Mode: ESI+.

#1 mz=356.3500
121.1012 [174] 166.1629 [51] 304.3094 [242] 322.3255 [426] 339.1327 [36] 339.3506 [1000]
[M+H]+ of C22H45NO2; a weak lead is 3-hydroxyheptadecanoyl amylamine, CCCCCCCCCCCCCCC(O)CC(=O)NCCCCC or something close to it. Elutes at 265 s.
Peak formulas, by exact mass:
121.1012: C9H13+
Candidates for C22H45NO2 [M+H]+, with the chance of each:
3-hydroxyheptadecanoyl amylamine, CCCCCCCCCCCCCCC(O)CC(=O)NCCCCC, p=0.54
none of these, p=0.46

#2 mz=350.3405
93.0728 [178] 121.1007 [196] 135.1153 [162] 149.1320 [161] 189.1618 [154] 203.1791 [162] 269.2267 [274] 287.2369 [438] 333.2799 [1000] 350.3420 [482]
By mass alone: 149.1320 C11H17+, 121.1007 C9H13+. Elutes at 265 s.

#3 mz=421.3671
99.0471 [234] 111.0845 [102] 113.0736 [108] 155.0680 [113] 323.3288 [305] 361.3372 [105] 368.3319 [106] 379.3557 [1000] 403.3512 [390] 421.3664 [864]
Tentative composition C27H49O3+. Elutes at 268 s.

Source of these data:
Study organism: Homo sapiens/Rattus norvegicus
Study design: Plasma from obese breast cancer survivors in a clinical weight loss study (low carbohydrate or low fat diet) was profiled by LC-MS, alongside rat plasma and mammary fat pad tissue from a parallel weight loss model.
This injection: method: QTOF positive mode
Study: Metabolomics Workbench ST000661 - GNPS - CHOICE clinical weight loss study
